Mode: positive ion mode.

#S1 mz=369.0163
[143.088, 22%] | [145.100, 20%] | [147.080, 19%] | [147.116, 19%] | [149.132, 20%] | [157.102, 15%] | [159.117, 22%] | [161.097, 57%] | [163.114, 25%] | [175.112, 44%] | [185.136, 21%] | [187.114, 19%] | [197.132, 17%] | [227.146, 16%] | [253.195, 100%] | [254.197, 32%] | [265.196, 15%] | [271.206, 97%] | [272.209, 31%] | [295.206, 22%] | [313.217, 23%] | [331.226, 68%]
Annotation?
Low-mass fragments fit 159.117 C12H15+, 149.132 C11H17+, 147.116 C11H15+. tR 4.4 min.

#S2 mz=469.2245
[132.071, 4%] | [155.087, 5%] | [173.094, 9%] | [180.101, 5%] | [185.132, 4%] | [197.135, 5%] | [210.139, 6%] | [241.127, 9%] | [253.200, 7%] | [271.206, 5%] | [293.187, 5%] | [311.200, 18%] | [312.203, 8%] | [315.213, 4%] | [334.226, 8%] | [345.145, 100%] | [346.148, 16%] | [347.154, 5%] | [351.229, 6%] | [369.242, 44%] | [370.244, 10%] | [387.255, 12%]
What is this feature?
Best ion formula, uncertain: C24H37O7S+. A better scan would help confirm this. Some main peaks are unassigned, so the spectrum may be mixed. tR 4.4 min.

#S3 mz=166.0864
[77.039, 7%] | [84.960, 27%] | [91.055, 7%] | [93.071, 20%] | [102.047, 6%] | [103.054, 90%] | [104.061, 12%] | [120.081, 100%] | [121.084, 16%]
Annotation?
[M+H]+ of C9H11NO2; probably Phenylalanine, NC(Cc1ccccc1)C(=O)O or a near isomer. Confidence 0.74. tR 4.1 min.
Peak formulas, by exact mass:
  77.039 = C6H5+ loss of C3H7NO2
  103.054 = C8H7+ loss of CH5NO2
  120.081 = C8H10N+ loss of CH2O2
Possible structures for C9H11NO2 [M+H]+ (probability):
  Phenylalanine, NC(Cc1ccccc1)C(=O)O, p=45%
  none of these, p=55%

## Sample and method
Organism or sample type: Acinonyx jubatus
Mass spectrometer: maXis
Study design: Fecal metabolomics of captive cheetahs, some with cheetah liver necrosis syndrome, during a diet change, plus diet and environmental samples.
Sample metadata: treatment: pre-transition diet; material: feces; health: healthy
Title: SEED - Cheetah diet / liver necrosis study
